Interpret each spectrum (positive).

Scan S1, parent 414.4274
peak 161.1344 / 32, peak 175.1317 / 30, peak 266.0602 / 36, peak 275.2672 / 32, peak 378.4064 / 40 C26H52N+ loss of 2 H2O,
peak 379.4172 / 34, peak 389.3684 / 31, peak 396.4188 / 633 C26H54NO+ loss of H2O, peak 397.4211 / 181, peak 398.4318 / 37,
peak 399.3371 / 31, peak 411.3604 / 161, peak 412.3649 / 108, peak 414.4291 / 999 precursor
-> Tentative composition C26H56NO2+. A better scan would help confirm this. Retention 7.7 min.

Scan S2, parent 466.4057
peak 105.0698 / 88 C8H9+, peak 118.0910 / 88, peak 133.0849 / 291, peak 154.0267 / 88, peak 169.0499 / 102,
peak 169.0783 / 84, peak 177.1092 / 81, peak 211.2412 / 88 C15H31+, peak 239.1470 / 200 C10H23O6+, peak 268.1494 / 91,
peak 299.2908 / 161, peak 431.3512 / 91, peak 449.3809 / 999 C25H53O6+ loss of NH3, peak 450.3910 / 165
-> Tentative composition C25H56NO6+. A better scan would help confirm this. Retention 7.7 min.
Candidates for C25H52O6 [M+NH4]+, with the chance of each: CCCCCCCCCCCCCCCOCCOCCOCCOCCOCCO: 0.30 | CC(C)CCCC(C)CCCC(C)CCOCCOCCOCCOCCOCCO: 0.03 | other: 0.67

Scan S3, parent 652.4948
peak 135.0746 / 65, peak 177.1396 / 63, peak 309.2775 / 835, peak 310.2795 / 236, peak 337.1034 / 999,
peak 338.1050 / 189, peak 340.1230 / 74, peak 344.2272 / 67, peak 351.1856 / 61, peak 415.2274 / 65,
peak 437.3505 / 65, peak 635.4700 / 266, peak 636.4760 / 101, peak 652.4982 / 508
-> The ion is C34H70NO10+. A better scan would help confirm this. Retention 7.7 min.

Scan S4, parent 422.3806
peak 105.0685 / 65 C8H9+, peak 133.0865 / 116, peak 135.1184 / 97, peak 141.1584 / 86, peak 151.0973 / 70 C6H15O4+,
peak 155.1835 / 84, peak 195.1222 / 500 C8H19O5+, peak 197.1243 / 62, peak 223.0117 / 67, peak 234.0379 / 67,
peak 251.0619 / 62, peak 299.2936 / 111, peak 405.3567 / 999 C23H49O5+ loss of NH3, peak 406.3599 / 278
-> Tentative composition C23H52NO5+. A better scan would help confirm this. Retention 7.7 min.
Candidates for C23H48O5 [M+NH4]+, with the chance of each: 2-[2-[2-(2-pentadecoxyethoxy)ethoxy]ethoxy]ethanol, CCCCCCCCCCCCCCCOCCOCCOCCOCCO: 0.27 | other: 0.73

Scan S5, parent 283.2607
peak 107.0844 / 257 C8H11+ loss of C10H24O2, peak 125.0963 / 257 C8H13O+ loss of C10H22O, peak 135.1171 / 508 C10H15+ loss of C8H20O2, peak 139.1106 / 236 C9H15O+ loss of C9H20O, peak 149.1329 / 434 C11H17+ loss of C7H18O2,
peak 153.1262 / 398 C10H17O+ loss of C8H18O, peak 163.1489 / 392, peak 177.1629 / 332, peak 191.1793 / 263, peak 195.1737 / 344 C13H23O+ loss of C5H12O,
peak 247.2416 / 999 C18H31+ loss of 2 H2O, peak 248.2441 / 443, peak 265.2505 / 541 C18H33O+ loss of H2O, peak 266.2531 / 263
-> Probably FA 18:1, C18H34O2, as [M+H]+. Retention 7.7 min.

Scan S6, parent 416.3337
peak 97.0631 / 155 C6H9O+, peak 125.0584 / 613 C7H9O2+, peak 126.0608 / 110, peak 143.0690 / 651 C7H11O3+, peak 239.2062 / 110,
peak 239.2366 / 428 C16H31O+ loss of C7H15NO4, peak 378.4099 / 140, peak 381.2999 / 269 C23H41O4+ loss of H2O + NH3, peak 382.3064 / 140, peak 396.4198 / 678,
peak 397.4209 / 185, peak 399.3082 / 318 C23H43O5+ loss of NH3, peak 400.3121 / 337, peak 414.4276 / 999
-> Tentative composition C23H46NO5+. A better scan would help confirm this. Retention 7.7 min.

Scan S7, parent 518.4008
peak 171.1039 / 54, peak 177.0903 / 60 C11H13O2+, peak 227.1266 / 635 C12H19O4+, peak 228.1302 / 99, peak 243.1219 / 61 C12H19O5+,
peak 245.1376 / 999 C12H21O5+, peak 246.1404 / 79, peak 313.2718 / 858 C19H37O3+, peak 314.2737 / 117, peak 481.3483 / 88,
peak 482.3516 / 47, peak 483.3659 / 336 C28H51O6+ loss of H2O + NH3, peak 484.3731 / 115, peak 485.3753 / 48
-> Tentative composition C28H56NO7+. Retention 7.8 min.

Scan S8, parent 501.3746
peak 97.0997 / 60 C7H13+, peak 107.0846 / 126 C8H11+, peak 153.0861 / 63, peak 227.1265 / 830 C12H19O4+, peak 243.1228 / 71 C12H19O5+,
peak 245.1375 / 999 C12H21O5+, peak 313.2726 / 759 C19H37O3+ loss of C9H16O4, peak 314.2748 / 188, peak 315.2808 / 55, peak 481.3470 / 68,
peak 482.3642 / 72, peak 483.3660 / 473 C28H51O6+ loss of H2O, peak 484.3675 / 214, peak 499.3328 / 57
-> Tentative composition C28H53O7+. Retention 7.8 min.

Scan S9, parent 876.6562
peak 116.0795 / 39, peak 131.0930 / 49, peak 143.0852 / 37 C11H11+, peak 191.1112 / 34, peak 220.1940 / 34,
peak 313.3022 / 41, peak 523.3495 / 45, peak 615.8908 / 33, peak 859.6348 / 135 C44H91O15+ loss of NH3, peak 860.6298 / 35 C43H90NO15+ loss of CH4,
peak 861.6319 / 42, peak 873.5741 / 38, peak 874.6031 / 37, peak 876.6624 / 999 precursor
-> The ion is C44H94NO15+. Class: Organooxygen compounds. A better scan would help confirm this. Retention 7.8 min.

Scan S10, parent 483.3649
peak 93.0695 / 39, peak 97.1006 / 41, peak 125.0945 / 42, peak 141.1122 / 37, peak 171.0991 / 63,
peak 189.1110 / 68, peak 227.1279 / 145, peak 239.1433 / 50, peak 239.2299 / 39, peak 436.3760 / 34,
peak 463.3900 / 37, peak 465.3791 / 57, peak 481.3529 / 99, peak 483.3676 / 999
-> The ion is C28H51O6+. Possibly formed in the source. Retention 7.8 min.

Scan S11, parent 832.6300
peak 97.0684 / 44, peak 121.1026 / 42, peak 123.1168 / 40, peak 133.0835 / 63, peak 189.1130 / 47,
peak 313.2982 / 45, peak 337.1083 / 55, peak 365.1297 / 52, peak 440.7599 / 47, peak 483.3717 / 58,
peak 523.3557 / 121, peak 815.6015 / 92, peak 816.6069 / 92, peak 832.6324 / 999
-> The ion is C42H90NO14+. A better scan would help confirm this. Retention 7.8 min.

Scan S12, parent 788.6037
peak 133.0841 / 28 C6H13O3+, peak 177.1111 / 31 C8H17O4+, peak 221.1404 / 25, peak 265.1617 / 16 C12H25O6+, peak 309.1960 / 16,
peak 337.1004 / 15, peak 357.3359 / 18 C22H45O3+, peak 365.1368 / 28, peak 381.2887 / 23, peak 639.5004 / 17 C34H71O10+ loss of C6H15NO3,
peak 771.5795 / 109 C40H83O13+ loss of NH3, peak 772.5816 / 29, peak 773.5881 / 21, peak 788.6104 / 999 precursor
-> The ion is C40H86NO13+. A better scan would help confirm this. Retention 7.9 min.

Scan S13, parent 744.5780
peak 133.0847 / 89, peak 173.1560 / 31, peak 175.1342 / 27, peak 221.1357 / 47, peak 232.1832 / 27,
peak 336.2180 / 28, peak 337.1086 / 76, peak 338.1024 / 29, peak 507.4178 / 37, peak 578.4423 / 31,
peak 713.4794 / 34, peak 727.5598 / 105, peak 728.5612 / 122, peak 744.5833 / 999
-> The ion is C38H82NO12+. A better scan would help confirm this. Retention 7.9 min.

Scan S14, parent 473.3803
peak 125.0945 / 37, peak 199.1274 / 41, peak 200.1310 / 44, peak 217.1411 / 259 C11H21O4+, peak 218.1433 / 90,
peak 239.2340 / 129 C16H31O+, peak 240.2355 / 53, peak 313.2719 / 416 C19H37O3+ loss of C8H16O3, peak 314.2738 / 79, peak 329.1827 / 40,
peak 331.2791 / 57 C19H39O4+ loss of C8H14O2, peak 455.3719 / 999 C27H51O5+ loss of H2O, peak 456.3765 / 402, peak 457.3775 / 74
-> Tentative composition C27H53O6+. Retention 7.9 min.

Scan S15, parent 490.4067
peak 95.0845 / 44 C7H11+, peak 109.1009 / 40, peak 143.1051 / 38, peak 149.1311 / 41 C11H17+, peak 161.1362 / 40,
peak 217.1452 / 92, peak 218.1437 / 67, peak 313.2733 / 359 C19H37O3+ loss of C8H19NO3, peak 331.2890 / 52, peak 455.3726 / 999 C27H51O5+ loss of H2O + NH3,
peak 456.3724 / 210, peak 457.3693 / 109, peak 487.3176 / 64, peak 487.3516 / 87
-> Tentative composition C27H56NO6+. Retention 7.9 min.

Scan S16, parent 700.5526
peak 133.0865 / 37 C6H13O3+, peak 163.0740 / 36 C10H11O2+, peak 177.1103 / 23 C8H17O4+, peak 225.2482 / 14, peak 265.1627 / 19 C12H25O6+,
peak 313.3086 / 36 C20H41O2+, peak 314.3140 / 16, peak 357.3366 / 22 C22H45O3+, peak 358.3352 / 16, peak 459.2838 / 18,
peak 683.5296 / 171 C36H75O11+ loss of NH3, peak 684.5334 / 57, peak 685.5383 / 17, peak 700.5557 / 999 precursor
-> [M+NH4]+ of C36H74O11; a weak lead is CCCCCCCCCCCCCCCCOCCOCCOCCOCCOCCOCCOCCOCCOCCOCCO or something close to it. Class: Organooxygen compounds. Retention 7.9 min.
Candidates for C36H74O11 [M+NH4]+, with the chance of each: CCCCCCCCCCCCCCCCOCCOCCOCCOCCOCCOCCOCCOCCOCCOCCO: 0.41 | other: 0.59

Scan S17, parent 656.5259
peak 133.0852 / 144, peak 177.1166 / 46, peak 265.1653 / 29, peak 309.1950 / 33, peak 313.3081 / 44 C20H41O2+,
peak 357.3386 / 52, peak 415.2542 / 63 C18H39O10+, peak 416.2574 / 29, peak 417.2591 / 31, peak 595.4791 / 40 C32H67O9+ loss of C2H7NO,
peak 639.5030 / 392 C34H71O10+ loss of NH3, peak 640.5085 / 104, peak 641.5033 / 33, peak 656.5295 / 999
-> Tentative composition C34H74NO10+. Another ion of the same compound would help confirm this. Retention 7.9 min.

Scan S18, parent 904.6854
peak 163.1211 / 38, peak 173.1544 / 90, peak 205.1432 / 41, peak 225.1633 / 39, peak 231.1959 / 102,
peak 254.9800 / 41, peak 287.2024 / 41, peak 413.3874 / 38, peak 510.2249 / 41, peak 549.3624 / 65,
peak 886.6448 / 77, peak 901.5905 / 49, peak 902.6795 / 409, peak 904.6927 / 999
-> Tentative composition C46H98NO15+. Another ion of the same compound would help confirm this. Retention 7.9 min.

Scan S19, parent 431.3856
peak 91.0556 / 94, peak 157.0839 / 97, peak 159.1162 / 131 C12H15+, peak 163.0728 / 183 C10H11O2+, peak 173.1306 / 142 C13H17+,
peak 233.0928 / 97, peak 257.2231 / 138 C19H29+ loss of C10H22O2, peak 329.2624 / 97, peak 395.3667 / 385 C29H47+ loss of 2 H2O, peak 396.3687 / 168,
peak 413.3766 / 999 C29H49O+ loss of H2O, peak 414.3810 / 228, peak 429.3372 / 109, peak 431.3864 / 340 precursor
-> Tentative composition C29H51O2+. A better scan would help confirm this. Retention 7.9 min.

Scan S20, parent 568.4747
peak 133.0850 / 157, peak 177.1111 / 97, peak 221.1384 / 53, peak 265.1643 / 34, peak 283.1747 / 35,
peak 309.1889 / 33, peak 313.3103 / 109, peak 314.3139 / 37, peak 327.2013 / 200 C14H31O8+, peak 357.3363 / 75,
peak 551.4514 / 999 C30H63O8+ loss of NH3, peak 552.4537 / 305, peak 553.4590 / 68, peak 568.4770 / 809 precursor
-> [M+NH4]+ of C30H62O8; a weak lead is CCCCCCCCCCCCCCCCOCCOCCOCCOCCOCCOCCOCCO or something close to it. Class: Organooxygen compounds. Retention 8.0 min.
Candidates for C30H62O8 [M+NH4]+, with the chance of each: CCCCCCCCCCCCCCCCOCCOCCOCCOCCOCCOCCOCCO: 0.52 | CCCCCCCCC(CCCCCC)COCCOCCOCCOCCOCCOCCOCCO: 0.04 | other: 0.44

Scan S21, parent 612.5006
peak 127.1472 / 39 C9H19+, peak 133.0850 / 100, peak 177.1127 / 55, peak 269.2853 / 46 C18H37O+, peak 313.3049 / 71 C20H41O2+,
peak 357.3341 / 41, peak 371.2256 / 84 C16H35O9+, peak 551.4626 / 46, peak 595.4771 / 625 C32H67O9+ loss of NH3, peak 596.4794 / 263,
peak 597.4830 / 56, peak 609.4503 / 30, peak 610.4559 / 38, peak 612.5026 / 999 precursor
-> [M+NH4]+ of C32H66O9; a weak lead is CCCCCCCCCCCCCCCCOCCOCCOCCOCCOCCOCCOCCOCCO or something close to it. Class: Organooxygen compounds. Retention 8.0 min.
Candidates for C32H66O9 [M+NH4]+, with the chance of each: CCCCCCCCCCCCCCCCOCCOCCOCCOCCOCCOCCOCCOCCO: 0.53 | other: 0.47

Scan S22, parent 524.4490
peak 133.0853 / 90, peak 177.1107 / 94, peak 221.1367 / 41, peak 269.2820 / 37, peak 283.1749 / 197 C12H27O7+,
peak 313.3073 / 126, peak 357.3319 / 76, peak 507.4246 / 999 C28H59O7+ loss of NH3, peak 508.4272 / 314, peak 509.4297 / 74,
peak 524.4514 / 299 precursor
-> [M+NH4]+ of C28H58O7; a weak lead is CCCCCCCCCCCCCCCCOCCOCCOCCOCCOCCOCCO or something close to it. Class: Organooxygen compounds. Retention 8.0 min.
Candidates for C28H58O7 [M+NH4]+, with the chance of each: CCCCCCCCCCCCCCCCOCCOCCOCCOCCOCCOCCO: 0.52 | other: 0.48

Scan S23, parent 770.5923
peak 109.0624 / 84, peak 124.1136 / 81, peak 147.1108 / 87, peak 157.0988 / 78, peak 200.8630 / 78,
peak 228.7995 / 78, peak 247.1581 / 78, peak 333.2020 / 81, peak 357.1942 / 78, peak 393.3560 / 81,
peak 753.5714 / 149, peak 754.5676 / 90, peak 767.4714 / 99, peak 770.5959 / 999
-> Tentative composition C40H84NO12+. A better scan would help confirm this. Retention 8.0 min.

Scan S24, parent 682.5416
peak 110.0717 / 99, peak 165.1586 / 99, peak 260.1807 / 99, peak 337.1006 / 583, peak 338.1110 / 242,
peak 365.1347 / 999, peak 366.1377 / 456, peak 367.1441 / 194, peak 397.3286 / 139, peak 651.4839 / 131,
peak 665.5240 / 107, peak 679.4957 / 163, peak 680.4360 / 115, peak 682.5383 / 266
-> Tentative composition C36H76NO10+. Another ion of the same compound would help confirm this. Retention 8.1 min.

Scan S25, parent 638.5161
peak 107.0865 / 83 C8H11+, peak 133.0869 / 237, peak 181.0878 / 93, peak 189.1100 / 93 C9H17O4+, peak 309.2711 / 122,
peak 313.2624 / 93, peak 313.2821 / 101, peak 325.1957 / 115, peak 339.3217 / 115 C22H43O2+, peak 371.2303 / 104,
peak 621.4926 / 690 C34H69O9+ loss of NH3, peak 622.5009 / 176, peak 636.4849 / 93, peak 638.5212 / 999 precursor
-> C34H72NO9+; most likely C34H68O9 as [M+NH4]+. No structure assigned. A better scan would help confirm this. Retention 8.1 min.
Candidates for C34H68O9 [M+NH4]+, with the chance of each: CCCCCCCCC=CCCCCCCCCOCCOCCOCCOCCOCCOCCOCCOCCO: 0.29 | other: 0.71

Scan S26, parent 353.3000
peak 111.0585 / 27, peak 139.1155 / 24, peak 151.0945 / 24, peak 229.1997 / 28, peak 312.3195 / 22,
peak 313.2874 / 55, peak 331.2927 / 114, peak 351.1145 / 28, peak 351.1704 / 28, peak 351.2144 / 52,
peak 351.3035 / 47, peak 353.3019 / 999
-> The ion is C20H42NaO3+. Another ion of the same compound would help confirm this. Retention 8.1 min.

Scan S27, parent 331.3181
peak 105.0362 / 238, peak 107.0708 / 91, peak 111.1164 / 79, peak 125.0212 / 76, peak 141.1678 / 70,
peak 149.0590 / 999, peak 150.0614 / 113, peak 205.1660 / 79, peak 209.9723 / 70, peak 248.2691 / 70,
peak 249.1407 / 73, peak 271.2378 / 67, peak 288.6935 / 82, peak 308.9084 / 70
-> Tentative composition C20H43O3+. A better scan would help confirm this. Retention 8.1 min.

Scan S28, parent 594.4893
peak 111.1142 / 117, peak 133.0845 / 194, peak 177.1148 / 120, peak 205.1774 / 77 C11H25O3+, peak 221.1374 / 108,
peak 261.1135 / 102, peak 283.2521 / 77, peak 327.1966 / 296 C14H31O8+, peak 339.3304 / 185, peak 383.3517 / 96,
peak 577.4641 / 968 C32H65O8+ loss of NH3, peak 578.4694 / 564, peak 579.4637 / 173, peak 594.4932 / 999 precursor
-> Tentative composition C32H68NO8+. A better scan would help confirm this. Retention 8.1 min.
Candidates for C32H64O8 [M+NH4]+, with the chance of each: CCCCCCCCC=CCCCCCCCCOCCOCCOCCOCCOCCOCCOCCO: 0.34 | other: 0.66

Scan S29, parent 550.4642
peak 105.0697 / 55 C8H9+, peak 133.0853 / 182, peak 139.1476 / 53 C10H19+, peak 177.1109 / 65, peak 221.1379 / 129,
peak 283.1751 / 198 C12H27O7+, peak 284.1767 / 73, peak 339.3326 / 79, peak 377.3260 / 81 C21H45O5+ loss of C9H19NO2, peak 471.3678 / 75,
peak 533.4399 / 999 C30H61O7+ loss of NH3, peak 534.4452 / 271, peak 535.4456 / 67, peak 550.4658 / 429 precursor
-> C30H64NO7+; most likely C30H60O7 as [M+NH4]+. No structure assigned. Retention 8.1 min.
Candidates for C30H60O7 [M+NH4]+, with the chance of each: CCCCCCCCC=CCCCCCCCCOCCOCCOCCOCCOCCOCCO: 0.54 | other: 0.46

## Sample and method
Species: Homo sapiens
Instrument: maXis
Material: skin swab
Title: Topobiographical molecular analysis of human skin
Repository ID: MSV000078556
